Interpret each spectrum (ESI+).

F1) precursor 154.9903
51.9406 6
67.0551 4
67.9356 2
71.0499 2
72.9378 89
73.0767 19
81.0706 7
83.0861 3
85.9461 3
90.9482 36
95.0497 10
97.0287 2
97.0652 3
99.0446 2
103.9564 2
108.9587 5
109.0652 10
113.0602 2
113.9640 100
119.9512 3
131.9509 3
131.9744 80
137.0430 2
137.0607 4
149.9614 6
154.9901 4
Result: Reads as inorganic or metal-containing ion. Confidence 0.80. Elutes at 1.9 min.

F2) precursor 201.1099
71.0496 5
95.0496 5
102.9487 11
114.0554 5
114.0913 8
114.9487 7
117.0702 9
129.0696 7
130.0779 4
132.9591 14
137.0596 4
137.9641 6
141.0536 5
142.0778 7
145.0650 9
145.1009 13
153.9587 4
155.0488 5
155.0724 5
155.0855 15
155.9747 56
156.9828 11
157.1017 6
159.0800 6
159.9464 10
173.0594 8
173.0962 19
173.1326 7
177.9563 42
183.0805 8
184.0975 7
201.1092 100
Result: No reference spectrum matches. No formula scored well. Elutes at 1.9 min.

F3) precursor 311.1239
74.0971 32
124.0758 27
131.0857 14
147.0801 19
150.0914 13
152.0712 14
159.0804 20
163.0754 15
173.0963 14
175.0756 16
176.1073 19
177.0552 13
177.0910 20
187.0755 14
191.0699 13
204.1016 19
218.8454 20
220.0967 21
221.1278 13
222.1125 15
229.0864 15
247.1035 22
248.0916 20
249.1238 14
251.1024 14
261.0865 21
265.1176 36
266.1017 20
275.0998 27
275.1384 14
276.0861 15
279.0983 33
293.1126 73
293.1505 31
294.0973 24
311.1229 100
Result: Composition C14H19N2O6+; not identified further. Confidence 0.98. Elutes at 1.9 min.
Peaks:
- 74.0971 = C4H12N+
- 124.0758 = C7H10NO+
- 131.0857 = C10H11+
- 147.0801 = C10H11O+
- 150.0914 = C9H12NO+
- 152.0712 = C8H10NO2+
- 159.0804 = C11H11O+
- 163.0754 = C10H11O2+
- 173.0963 = C12H13O+
- 175.0756 = C11H11O2+
- 176.1073 = C11H14NO+
- 177.0552 = C10H9O3+
- 177.0910 = C11H13O2+
- 187.0755 = C12H11O2+
- 191.0699 = C11H11O3+
- 204.1016 = C12H14NO2+
- 220.0967 = C12H14NO3+
- 222.1125 = C12H16NO3+
- 248.0916 = C13H14NO4+
- 249.1238 = C13H17N2O3+
- 251.1024 = C12H15N2O4+
- 279.0983 = C13H15N2O5+
- 294.0973 = C14H16NO6+
- 311.1229 = C14H19N2O6+ precursor

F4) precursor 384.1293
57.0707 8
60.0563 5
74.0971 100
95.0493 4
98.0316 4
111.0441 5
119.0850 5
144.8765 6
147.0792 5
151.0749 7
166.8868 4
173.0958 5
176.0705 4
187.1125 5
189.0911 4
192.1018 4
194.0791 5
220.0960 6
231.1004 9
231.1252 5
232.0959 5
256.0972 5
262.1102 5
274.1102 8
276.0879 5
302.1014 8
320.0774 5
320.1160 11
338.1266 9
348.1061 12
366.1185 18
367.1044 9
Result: C17H22NO9+; most likely C17H21NO9 as [M+H]+. No structure assigned. This scan alone may not settle the call. Confidence 0.77. Elutes at 1.9 min.
Peaks:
- 57.0707 = C4H9+
- 74.0971 = C4H12N+
- 95.0493 = C6H7O+
- 111.0441 = C6H7O2+
- 119.0850 = C9H11+
- 151.0749 = C9H11O2+
- 173.0958 = C12H13O+
- 176.0705 = C10H10NO2+
- 187.1125 = C13H15O+
- 189.0911 = C12H13O2+
- 192.1018 = C11H14NO2+
- 256.0972 = C15H14NO3+
- 276.0879 = C14H14NO5+
- 320.0774 = C15H14NO7+
- 366.1185 = C17H20NO8+
- 367.1044 = C17H19O9+
Chance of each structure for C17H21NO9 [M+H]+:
- CC(=O)OC1C(=O)NC2OC(=O)C34CC(=O)OC3C(O)C(O)(C(C)(C)C)C214 (0.12)
- not listed (0.88)

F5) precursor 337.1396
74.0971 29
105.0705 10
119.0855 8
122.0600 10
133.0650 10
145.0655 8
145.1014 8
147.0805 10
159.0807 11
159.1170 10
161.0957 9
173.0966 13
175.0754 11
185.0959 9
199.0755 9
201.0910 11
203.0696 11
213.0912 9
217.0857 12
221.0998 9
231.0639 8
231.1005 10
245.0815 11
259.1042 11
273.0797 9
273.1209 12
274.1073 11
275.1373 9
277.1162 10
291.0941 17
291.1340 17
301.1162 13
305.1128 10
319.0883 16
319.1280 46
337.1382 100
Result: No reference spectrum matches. No formula scored well. Neutral losses: CH2O2 to 291.1340. Low-mass fragments fit 159.1170 C12H15+, 159.0807 C11H11O+, 147.0805 C10H11O+, 145.1014 C11H13+, 133.0650 C9H9O+, 122.0600 C7H8NO+, 119.0855 C9H11+, 105.0705 C8H9+, 74.0971 C4H12N+. Elutes at 1.9 min.

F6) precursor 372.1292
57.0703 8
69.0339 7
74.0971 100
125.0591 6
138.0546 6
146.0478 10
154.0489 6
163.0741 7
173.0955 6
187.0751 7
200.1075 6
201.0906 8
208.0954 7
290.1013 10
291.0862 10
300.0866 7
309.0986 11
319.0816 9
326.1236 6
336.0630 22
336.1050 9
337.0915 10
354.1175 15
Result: Ion formula probably C16H22NO9+. Confidence 0.51. Elutes at 2.0 min.
Peaks:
- 57.0703 = C4H9+
- 69.0339 = C4H5O+
- 74.0971 = C4H12N+
- 125.0591 = C7H9O2+
- 138.0546 = C7H8NO2+
- 187.0751 = C12H11O2+
- 200.1075 = C13H14NO+
- 201.0906 = C13H13O2+
- 290.1013 = C12H18O8+•
- 309.0986 = C15H17O7+
- 319.0816 = C16H15O7+
- 326.1236 = C15H20NO7+

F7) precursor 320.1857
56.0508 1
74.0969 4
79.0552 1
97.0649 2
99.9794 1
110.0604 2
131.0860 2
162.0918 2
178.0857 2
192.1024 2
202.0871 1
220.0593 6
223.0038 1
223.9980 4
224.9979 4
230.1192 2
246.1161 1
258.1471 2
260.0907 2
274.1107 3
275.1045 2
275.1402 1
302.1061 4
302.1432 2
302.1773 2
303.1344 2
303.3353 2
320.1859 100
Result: Ion formula probably C18H26NO4+. Elutes at 2.0 min.

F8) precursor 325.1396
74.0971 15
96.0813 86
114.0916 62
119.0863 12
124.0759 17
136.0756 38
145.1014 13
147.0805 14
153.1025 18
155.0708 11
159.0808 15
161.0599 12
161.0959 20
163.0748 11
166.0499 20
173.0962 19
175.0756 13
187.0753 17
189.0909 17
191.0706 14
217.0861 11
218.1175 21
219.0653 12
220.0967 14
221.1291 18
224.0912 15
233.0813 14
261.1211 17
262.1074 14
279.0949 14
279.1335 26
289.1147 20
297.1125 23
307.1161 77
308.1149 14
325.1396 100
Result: Composition C15H21N2O6+; not identified further. This scan alone may not settle the call. Confidence 0.95. Elutes at 2.0 min.
Peaks:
- 74.0971 = C4H12N+
- 96.0813 = C6H10N+
- 114.0916 = C6H12NO+
- 119.0863 = C9H11+
- 124.0759 = C7H10NO+
- 136.0756 = C8H10NO+
- 145.1014 = C11H13+
- 147.0805 = C10H11O+
- 153.1025 = C8H13N2O+
- 155.0708 = C8H11O3+
- 159.0808 = C11H11O+
- 161.0599 = C10H9O2+
- 161.0959 = C11H13O+
- 166.0499 = C8H8NO3+
- 173.0962 = C12H13O+
- 175.0756 = C11H11O2+
- 187.0753 = C12H11O2+
- 189.0909 = C12H13O2+
- 191.0706 = C11H11O3+
- 217.0861 = C13H13O3+
- 218.1175 = C13H16NO2+
- 219.0653 = C12H11O4+
- 220.0967 = C12H14NO3+
- 221.1291 = C12H17N2O2+
- 233.0813 = C13H13O4+
- 262.1074 = C14H16NO4+
- 325.1396 = C15H21N2O6+ precursor

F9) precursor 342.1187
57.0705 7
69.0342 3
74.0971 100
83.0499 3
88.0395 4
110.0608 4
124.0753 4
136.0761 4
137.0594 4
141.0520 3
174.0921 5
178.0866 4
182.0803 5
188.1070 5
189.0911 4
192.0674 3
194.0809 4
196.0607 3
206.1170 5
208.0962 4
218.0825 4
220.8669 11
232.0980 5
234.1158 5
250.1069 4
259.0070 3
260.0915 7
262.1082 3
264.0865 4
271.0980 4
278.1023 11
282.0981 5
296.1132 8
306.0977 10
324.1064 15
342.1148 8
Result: C15H20NO8+; most likely C15H19NO8 as [M+H]+. No structure assigned. Confidence 0.87. Elutes at 2.0 min.
Peaks:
- 57.0705 = C4H9+
- 74.0971 = C4H12N+
- 174.0921 = C11H12NO+
- 178.0866 = C10H12NO2+
- 188.1070 = C12H14NO+
- 218.0825 = C12H12NO3+
- 232.0980 = C13H14NO3+
- 264.0865 = C13H14NO5+
- 278.1023 = C14H16NO5+
- 282.0981 = C13H16NO6+
- 296.1132 = C14H18NO6+
- 306.0977 = C15H16NO6+

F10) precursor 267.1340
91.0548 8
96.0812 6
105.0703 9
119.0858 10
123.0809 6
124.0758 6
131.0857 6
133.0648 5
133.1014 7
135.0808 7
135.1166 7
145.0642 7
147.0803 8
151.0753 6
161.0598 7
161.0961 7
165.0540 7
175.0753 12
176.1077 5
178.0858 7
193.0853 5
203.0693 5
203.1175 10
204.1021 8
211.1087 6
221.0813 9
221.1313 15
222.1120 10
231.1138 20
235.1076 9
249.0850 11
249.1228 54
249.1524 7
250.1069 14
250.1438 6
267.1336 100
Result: C13H19N2O4+; most likely C13H18N2O4 as [M+H]+. No structure assigned. Confidence 0.77. Elutes at 2.0 min.
Peaks:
- 91.0548 = C7H7+
- 96.0812 = C6H10N+
- 105.0703 = C8H9+
- 119.0858 = C9H11+
- 123.0809 = C8H11O+
- 124.0758 = C7H10NO+
- 131.0857 = C10H11+
- 133.0648 = C9H9O+
- 133.1014 = C10H13+
- 135.0808 = C9H11O+
- 135.1166 = C10H15+
- 147.0803 = C10H11O+
- 151.0753 = C9H11O2+
- 161.0598 = C10H9O2+
- 161.0961 = C11H13O+
- 175.0753 = C11H11O2+
- 176.1077 = C11H14NO+
- 178.0858 = C10H12NO2+
- 204.1021 = C12H14NO2+
- 211.1087 = C10H15N2O3+
- 221.0813 = C12H13O4+
- 231.1138 = C13H15N2O2+
- 235.1076 = C12H15N2O3+
- 267.1336 = C13H19N2O4+ precursor

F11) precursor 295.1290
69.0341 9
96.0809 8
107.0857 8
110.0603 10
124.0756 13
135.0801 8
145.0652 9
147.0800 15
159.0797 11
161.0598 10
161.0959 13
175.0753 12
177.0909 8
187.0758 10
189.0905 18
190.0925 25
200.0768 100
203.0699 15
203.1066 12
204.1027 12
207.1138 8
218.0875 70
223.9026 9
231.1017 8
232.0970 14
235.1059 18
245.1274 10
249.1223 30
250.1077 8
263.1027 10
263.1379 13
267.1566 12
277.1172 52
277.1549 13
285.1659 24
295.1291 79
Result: Composition C14H19N2O5+; not identified further. This scan alone may not settle the call. Elutes at 2.0 min.

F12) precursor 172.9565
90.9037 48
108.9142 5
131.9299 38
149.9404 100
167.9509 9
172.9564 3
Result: Reads as inorganic or metal-containing ion. Confidence 0.80. Elutes at 2.0 min.

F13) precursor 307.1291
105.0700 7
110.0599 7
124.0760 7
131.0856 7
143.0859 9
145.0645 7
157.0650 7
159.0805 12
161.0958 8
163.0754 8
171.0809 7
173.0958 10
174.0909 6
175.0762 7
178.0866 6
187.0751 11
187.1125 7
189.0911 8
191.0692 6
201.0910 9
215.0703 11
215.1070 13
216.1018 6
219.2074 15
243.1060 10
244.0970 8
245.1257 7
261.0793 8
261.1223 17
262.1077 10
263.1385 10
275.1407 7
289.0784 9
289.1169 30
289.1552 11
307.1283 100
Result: Ion formula probably C15H19N2O5+. This scan alone may not settle the call. Confidence 0.81. Elutes at 2.0 min.
Peaks:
- 105.0700 = C8H9+
- 110.0599 = C6H8NO+
- 124.0760 = C7H10NO+
- 131.0856 = C10H11+
- 143.0859 = C11H11+
- 145.0645 = C10H9O+
- 157.0650 = C11H9O+
- 159.0805 = C11H11O+
- 161.0958 = C11H13O+
- 163.0754 = C10H11O2+
- 171.0809 = C12H11O+
- 173.0958 = C12H13O+
- 175.0762 = C11H11O2+
- 178.0866 = C10H12NO2+
- 187.0751 = C12H11O2+
- 187.1125 = C13H15O+
- 189.0911 = C12H13O2+
- 201.0910 = C13H13O2+
- 215.0703 = C13H11O3+
- 215.1070 = C14H15O2+
- 216.1018 = C13H14NO2+
- 244.0970 = C14H14NO3+
- 262.1077 = C14H16NO4+
- 307.1283 = C15H19N2O5+ precursor

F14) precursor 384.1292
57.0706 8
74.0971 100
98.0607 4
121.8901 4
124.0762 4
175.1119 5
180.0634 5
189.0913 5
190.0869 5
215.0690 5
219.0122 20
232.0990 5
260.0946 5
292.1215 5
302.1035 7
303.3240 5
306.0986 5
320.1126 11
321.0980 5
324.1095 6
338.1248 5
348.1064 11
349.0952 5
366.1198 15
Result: Ion formula probably C17H22NO9+. This scan alone may not settle the call. Confidence 0.82. Elutes at 2.0 min.
Peaks:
- 57.0706 = C4H9+
- 74.0971 = C4H12N+
- 98.0607 = C5H8NO+
- 124.0762 = C7H10NO+
- 175.1119 = C12H15O+
- 189.0913 = C12H13O2+
- 190.0869 = C11H12NO2+
- 302.1035 = C16H16NO5+
- 306.0986 = C15H16NO6+
- 321.0980 = C16H17O7+
- 324.1095 = C15H18NO7+
- 338.1248 = C16H20NO7+
- 366.1198 = C17H20NO8+

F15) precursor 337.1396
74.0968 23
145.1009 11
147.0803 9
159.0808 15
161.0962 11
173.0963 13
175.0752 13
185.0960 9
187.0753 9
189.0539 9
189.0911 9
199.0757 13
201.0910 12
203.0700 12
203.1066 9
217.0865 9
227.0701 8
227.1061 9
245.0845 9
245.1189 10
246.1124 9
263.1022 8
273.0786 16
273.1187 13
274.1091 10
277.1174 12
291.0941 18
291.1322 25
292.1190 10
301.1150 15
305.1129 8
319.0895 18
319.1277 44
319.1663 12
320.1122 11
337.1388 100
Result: C16H21N2O6+; most likely C16H20N2O6 as [M+H]+. No structure assigned. This scan alone may not settle the call. Confidence 0.75. Elutes at 2.0 min.
Peaks:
- 74.0968 = C4H12N+
- 145.1009 = C11H13+
- 147.0803 = C10H11O+
- 159.0808 = C11H11O+
- 161.0962 = C11H13O+
- 173.0963 = C12H13O+
- 175.0752 = C11H11O2+
- 185.0960 = C13H13O+
- 187.0753 = C12H11O2+
- 189.0911 = C12H13O2+
- 199.0757 = C13H11O2+
- 201.0910 = C13H13O2+
- 203.0700 = C12H11O3+
- 203.1066 = C13H15O2+
- 217.0865 = C13H13O3+
- 227.0701 = C14H11O3+
- 245.1189 = C15H17O3+
- 246.1124 = C14H16NO3+
- 274.1091 = C15H16NO4+
- 292.1190 = C15H18NO5+
- 337.1388 = C16H21N2O6+ precursor

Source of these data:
Source given for the study: environmental samples
MS platform: Q Exactive
Study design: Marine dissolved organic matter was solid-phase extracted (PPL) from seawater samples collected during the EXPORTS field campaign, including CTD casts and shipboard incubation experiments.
Sample: setting: shipboard incubation experiment; material: seawater dissolved organic matter (PPL extract); method: LC-MS/MS positive mode, Q Exactive
Dataset: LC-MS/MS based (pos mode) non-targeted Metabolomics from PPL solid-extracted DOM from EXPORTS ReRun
